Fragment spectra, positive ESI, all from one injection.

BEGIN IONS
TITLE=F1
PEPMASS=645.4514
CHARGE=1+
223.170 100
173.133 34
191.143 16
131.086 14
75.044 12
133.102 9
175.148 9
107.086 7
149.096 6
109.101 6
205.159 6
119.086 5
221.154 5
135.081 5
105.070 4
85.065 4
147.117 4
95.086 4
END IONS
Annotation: Candidate ion formulas, none certain: C42H61O5+ (100% of fragment height); C35H66O8P+ (100% of fragment height). The first would be C42H60O5 as [M+H]+. Assuming C42H61O5+: fragment formulas: 223.170 C14H23O2+, 221.154 C14H21O2+, 205.159 C14H21O+, 191.143 C13H19O+, 175.148 C13H19+, 173.133 C13H17+, 149.096 C10H13O+, 135.081 C9H11O+, 133.102 C10H13+, 131.086 C10H11+, 119.086 C9H11+, 109.101 C8H13+, 107.086 C8H11+, 105.070 C8H9+, 85.065 C5H9O+, 75.044 C3H7O2+. tR 5.1 min.

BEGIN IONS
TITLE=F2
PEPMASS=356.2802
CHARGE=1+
227.128 100 C12H19O4+ loss of C8H19N
121.065 60 C8H9O+
165.091 53 C10H13O2+ loss of C10H25NO2
135.044 26 C8H7O2+
89.060 25
133.086 18
93.070 7 C7H9+
139.076 7 C8H11O2+
161.097 7 C11H13O+ loss of C9H25NO3
311.165 6
91.904 6
90.977 5
220.936 5
131.086 3
159.117 3
288.920 3
147.080 3
95.049 3
END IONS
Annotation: Tentatively CC(C)(C)CC(C)(C)c1ccc(OCCOCCOCCO)cc1 (C20H34O4, [M+NH4]+). tR 5.2 min.
Structure candidates for C20H34O4 [M+NH4]+, most likely first: CC(C)(C)CC(C)(C)c1ccc(OCCOCCOCCO)cc1 61%; CCCCCC(C)(C)c1ccc(OCCOCCOCCO)cc1 6%; none of these 33%

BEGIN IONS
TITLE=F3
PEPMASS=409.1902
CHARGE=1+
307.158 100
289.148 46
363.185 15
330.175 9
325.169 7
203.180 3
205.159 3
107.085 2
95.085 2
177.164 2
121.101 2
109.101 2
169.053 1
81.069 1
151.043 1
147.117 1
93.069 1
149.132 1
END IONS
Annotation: Losses from the precursor: CH2O2 to 363.185. Candidate ion formulas, none certain: C19H29N4O4S+ (98% of fragment height). tR 5.2 min.

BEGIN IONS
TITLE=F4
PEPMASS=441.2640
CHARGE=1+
159.081 100 C11H11O+
119.086 67 C9H11+
107.086 55 C8H11+
157.102 54 C12H13+
135.081 52 C9H11O+
133.101 52 C10H13+
171.117 47 C13H15+
145.101 47 C11H13+
131.086 44 C10H11+
121.101 41 C9H13+
105.070 41 C8H9+
173.133 39 C13H17+
95.049 34 C6H7O+
161.096 34 C11H13O+
143.086 33 C11H11+
175.076 30 C11H11O2+
91.054 29 C7H7+
109.102 29 C8H13+
END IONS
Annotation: Ion formula probably C27H37O5+. tR 5.2 min.

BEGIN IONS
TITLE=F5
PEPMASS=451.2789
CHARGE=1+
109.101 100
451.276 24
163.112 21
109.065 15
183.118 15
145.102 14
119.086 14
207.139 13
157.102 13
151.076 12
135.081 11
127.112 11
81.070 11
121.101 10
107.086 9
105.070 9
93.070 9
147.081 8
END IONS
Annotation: Fragments with one fitting formula: 163.112 C11H15O+, 157.102 C12H13+, 145.102 C11H13+, 135.081 C9H11O+, 127.112 C8H15O+, 121.101 C9H13+, 119.086 C9H11+, 109.101 C8H13+, 109.065 C7H9O+, 107.086 C8H11+, 105.070 C8H9+, 93.070 C7H9+, 81.070 C6H9+. tR 5.3 min.

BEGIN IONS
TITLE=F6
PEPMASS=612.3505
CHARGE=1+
492.309 100 C29H43NNaO4+ loss of C4H8O4
552.330 78 C31H47NNaO6+ loss of C2H4O2
612.351 75 C33H51NNaO8+ precursor
167.068 34 C7H12NaO3+
395.256 26 C24H36NaO3+
426.274 12 C25H39NaO4+•
85.065 10 C5H9O+
113.060 9 C6H9O2+
462.298 2
289.176 2
411.252 2
165.091 2
159.117 2
174.141 2
107.086 2
520.301 2
455.277 2
119.086 2
END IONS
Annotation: Ion formula probably C33H51NNaO8+. tR 5.3 min.

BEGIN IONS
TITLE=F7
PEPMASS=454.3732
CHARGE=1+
89.060 100 C4H9O2+
133.086 57 C6H13O3+
269.155 44
175.112 36 C12H15O+
325.216 32
454.368 31
283.175 24 C12H27O7+ loss of C11H25N
85.101 22 C6H13+
437.347 22 C23H49O7+ loss of NH3
177.112 17 C8H17O4+
413.266 17
130.159 17
95.086 7 C7H11+
97.102 7 C7H13+
306.153 6
387.283 6
289.267 6
259.185 5
END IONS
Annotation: Tentatively CCCCCCCCCCCOCCOCCOCCOCCOCCOCCO or a related isomer (C23H48O7, [M+NH4]+). Class: Organooxygen compounds. A better scan would help confirm this. tR 5.4 min.
Structure candidates for C23H48O7 [M+NH4]+, most likely first: CCCCCCCCCCCOCCOCCOCCOCCOCCOCCO 57%; none of these 43%

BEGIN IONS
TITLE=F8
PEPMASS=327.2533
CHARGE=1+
217.195 100 C16H25+ loss of C3H10O4
95.086 87 C7H11+
81.070 75 C6H9+
235.206 64 C16H27O+ loss of C3H8O3
109.101 41 C8H13+
135.117 38 C10H15+ loss of C9H20O4
121.101 37 C9H13+
133.101 35 C10H13+ loss of C9H22O4
161.133 33 C12H17+ loss of C7H18O4
309.243 29 C19H33O3+ loss of H2O
123.117 28 C9H15+
327.251 28 C19H35O4+ precursor
147.117 25 C11H15+ loss of C8H20O4
119.086 23 C9H11+
137.133 22 C10H17+ loss of C9H18O4
93.070 22 C7H9+
107.086 21 C8H11+
151.148 19 C11H19+ loss of C8H16O4
END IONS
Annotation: A weak lead: MG 16:2, C19H34O4, [M+H]+. tR 5.4 min.

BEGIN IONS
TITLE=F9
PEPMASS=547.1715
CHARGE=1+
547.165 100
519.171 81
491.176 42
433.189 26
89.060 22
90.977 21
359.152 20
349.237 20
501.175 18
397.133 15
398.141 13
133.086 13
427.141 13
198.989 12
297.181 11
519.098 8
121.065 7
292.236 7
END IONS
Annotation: Fragments with one fitting formula: 133.086 C6H13O3+, 121.065 C8H9O+, 89.060 C4H9O2+. Possible markers: 133.086 (polyethylene glycol unit), 89.060 (polyethylene glycol unit). tR 5.4 min.

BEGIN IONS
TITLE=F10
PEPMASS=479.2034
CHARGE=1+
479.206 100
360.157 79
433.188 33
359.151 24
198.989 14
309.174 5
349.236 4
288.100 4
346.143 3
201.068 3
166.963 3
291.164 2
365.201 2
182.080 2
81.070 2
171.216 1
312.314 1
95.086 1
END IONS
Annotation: Unknown. tR 5.4 min.

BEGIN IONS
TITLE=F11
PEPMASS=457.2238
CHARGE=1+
179.086 100 C14H11+
100.112 57 C6H14N+
261.135 25 C13H17N4O2+ loss of C14H12O
136.051 24 C6H6N3O+
178.078 9
126.091 6 C7H12NO+
235.155 4 C12H19N4O+
457.220 4 C27H29N4O3+ precursor
92.049 3
83.086 3
108.045 2
268.113 2
314.129 2
81.070 2
109.052 1
270.128 1
80.050 1
93.057 1
END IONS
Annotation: Ion formula probably C27H29N4O3+. tR 5.4 min.

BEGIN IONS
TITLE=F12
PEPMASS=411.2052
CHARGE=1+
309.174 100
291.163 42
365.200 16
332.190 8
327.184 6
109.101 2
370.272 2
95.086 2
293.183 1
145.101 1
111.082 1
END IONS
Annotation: Losses from the precursor: CH2O2 to 365.200. Candidate ion formulas, none certain: C21H32ClN2O4+ (89% of fragment height). tR 5.4 min.

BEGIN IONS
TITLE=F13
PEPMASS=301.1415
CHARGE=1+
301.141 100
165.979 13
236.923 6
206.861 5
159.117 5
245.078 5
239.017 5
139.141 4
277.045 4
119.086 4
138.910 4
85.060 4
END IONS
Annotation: Ion formula probably C16H22NaO4+. tR 5.4 min.

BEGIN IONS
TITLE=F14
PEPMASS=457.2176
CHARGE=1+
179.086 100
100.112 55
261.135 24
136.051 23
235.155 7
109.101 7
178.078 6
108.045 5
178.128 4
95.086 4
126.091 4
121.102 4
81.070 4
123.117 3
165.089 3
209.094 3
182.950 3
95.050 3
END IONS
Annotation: Fragments with one fitting formula: 109.101 C8H13+, 100.112 C6H14N+. tR 5.5 min.

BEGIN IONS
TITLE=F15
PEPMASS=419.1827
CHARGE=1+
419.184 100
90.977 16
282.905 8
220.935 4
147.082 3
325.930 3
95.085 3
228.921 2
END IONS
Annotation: Composition C24H28NaO5+; not identified further. Another ion of the same compound would help confirm this. tR 5.5 min.

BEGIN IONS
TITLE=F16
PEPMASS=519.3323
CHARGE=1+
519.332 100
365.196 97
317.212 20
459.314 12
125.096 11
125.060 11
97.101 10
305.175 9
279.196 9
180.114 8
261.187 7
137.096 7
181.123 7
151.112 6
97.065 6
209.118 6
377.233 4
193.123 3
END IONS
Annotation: Candidate ion formulas, none certain: C30H47O7+ (90% of fragment height). Assuming C30H47O7+: fragment formulas: 377.233 C22H33O5+, 365.196 C20H29O6+, 317.212 C20H29O3+, 305.175 C18H25O4+, 279.196 C17H27O3+, 209.118 C12H17O3+, 181.123 C11H17O2+, 151.112 C10H15O+, 137.096 C9H13O+, 125.096 C8H13O+, 125.060 C7H9O2+, 97.101 C7H13+, 97.065 C6H9O+. tR 5.5 min.

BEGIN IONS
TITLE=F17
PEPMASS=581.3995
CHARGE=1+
581.399 100 C40H53O3+ precursor
489.337 99 C33H45O3+ loss of C7H8
461.286 79
521.307 61
119.086 60 C9H11+
221.154 58 C14H21O2+
157.101 58 C12H13+
165.091 56 C10H13O2+
121.101 51 C9H13+
364.234 51
105.070 40 C8H9+
183.117 40 C14H15+
169.101 39 C13H13+
145.101 38 C11H13+
209.133 38 C16H17+
107.086 37 C8H11+
133.101 36 C10H13+
171.117 35 C13H15+
END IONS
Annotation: Ion formula probably C40H53O3+. Class: Prenol lipids. tR 5.6 min.

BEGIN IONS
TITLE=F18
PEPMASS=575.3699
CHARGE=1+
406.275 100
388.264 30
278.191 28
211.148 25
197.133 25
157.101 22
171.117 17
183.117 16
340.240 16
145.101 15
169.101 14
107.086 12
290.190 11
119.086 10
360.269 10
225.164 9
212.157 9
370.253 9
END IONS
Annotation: Fragments with one fitting formula: 171.117 C13H15+, 169.101 C13H13+, 157.101 C12H13+, 145.101 C11H13+, 119.086 C9H11+, 107.086 C8H11+. tR 5.6 min.

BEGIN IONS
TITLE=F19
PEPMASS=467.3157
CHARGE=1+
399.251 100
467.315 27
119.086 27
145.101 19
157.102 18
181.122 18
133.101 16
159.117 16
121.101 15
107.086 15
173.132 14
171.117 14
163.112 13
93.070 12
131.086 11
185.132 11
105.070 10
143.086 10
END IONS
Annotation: Fragments with one fitting formula: 173.132 C13H17+, 171.117 C13H15+, 163.112 C11H15O+, 159.117 C12H15+, 157.102 C12H13+, 145.101 C11H13+, 143.086 C11H11+, 133.101 C10H13+, 131.086 C10H11+, 121.101 C9H13+, 119.086 C9H11+, 107.086 C8H11+, 105.070 C8H9+, 93.070 C7H9+. Candidate ion formulas, none certain: C23H48O7P+ (100% of fragment height). tR 5.7 min.

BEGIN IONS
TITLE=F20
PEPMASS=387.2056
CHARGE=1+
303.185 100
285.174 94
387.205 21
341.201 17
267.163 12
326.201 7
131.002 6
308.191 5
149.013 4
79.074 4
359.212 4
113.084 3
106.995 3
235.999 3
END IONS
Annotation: Candidate ion formulas, none certain: C17H31N4O4S+ (83% of fragment height). tR 5.7 min.

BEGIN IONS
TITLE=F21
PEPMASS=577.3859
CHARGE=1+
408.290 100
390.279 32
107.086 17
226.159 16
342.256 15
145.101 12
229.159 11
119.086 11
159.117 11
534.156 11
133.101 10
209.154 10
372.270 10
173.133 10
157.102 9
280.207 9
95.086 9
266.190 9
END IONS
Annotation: Fragments with one fitting formula: 173.133 C13H17+, 159.117 C12H15+, 157.102 C12H13+, 133.101 C10H13+, 119.086 C9H11+, 107.086 C8H11+, 95.086 C7H11+. tR 5.7 min.

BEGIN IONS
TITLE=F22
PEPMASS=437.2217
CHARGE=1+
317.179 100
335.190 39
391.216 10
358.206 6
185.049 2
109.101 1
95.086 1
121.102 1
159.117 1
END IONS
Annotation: Losses from the precursor: CH2O2 to 391.216. Candidate ion formulas, none certain: C21H33N4O4S+ (100% of fragment height). The first would be C21H32N4O4S as [M+H]+. Assuming C21H33N4O4S+: main product ions: 391.216 C20H31N4O2S+, 335.190 C17H27N4OS+. tR 5.8 min.

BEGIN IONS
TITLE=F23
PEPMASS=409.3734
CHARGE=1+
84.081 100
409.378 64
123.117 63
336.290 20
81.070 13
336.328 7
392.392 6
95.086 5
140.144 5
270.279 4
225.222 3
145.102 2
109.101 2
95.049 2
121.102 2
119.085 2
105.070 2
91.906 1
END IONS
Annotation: Fragments with one fitting formula: 123.117 C9H15+, 95.086 C7H11+, 84.081 C5H10N+, 81.070 C6H9+. Possible markers: 84.081 (lysine or pipecolate immonium). tR 5.8 min.

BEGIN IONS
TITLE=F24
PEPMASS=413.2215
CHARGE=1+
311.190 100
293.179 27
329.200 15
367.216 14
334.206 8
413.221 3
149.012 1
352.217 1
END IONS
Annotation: Losses from the precursor: CH2O2 to 367.216. Candidate ion formulas, none certain: C19H33N4O4S+ (92% of fragment height). tR 5.8 min.

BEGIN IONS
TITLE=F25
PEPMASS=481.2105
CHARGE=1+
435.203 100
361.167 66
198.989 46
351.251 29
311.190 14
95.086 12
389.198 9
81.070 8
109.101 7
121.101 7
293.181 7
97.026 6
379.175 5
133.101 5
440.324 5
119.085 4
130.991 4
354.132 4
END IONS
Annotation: Fragments with one fitting formula: 133.101 C10H13+, 121.101 C9H13+, 109.101 C8H13+, 95.086 C7H11+, 81.070 C6H9+. tR 5.8 min.

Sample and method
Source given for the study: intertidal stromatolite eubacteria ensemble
MS platform: Q Exactive
Preparation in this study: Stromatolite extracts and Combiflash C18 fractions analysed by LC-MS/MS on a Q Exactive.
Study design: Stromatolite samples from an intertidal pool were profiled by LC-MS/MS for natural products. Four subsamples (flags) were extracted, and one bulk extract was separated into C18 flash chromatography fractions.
Setting: intertidal pool
Dataset: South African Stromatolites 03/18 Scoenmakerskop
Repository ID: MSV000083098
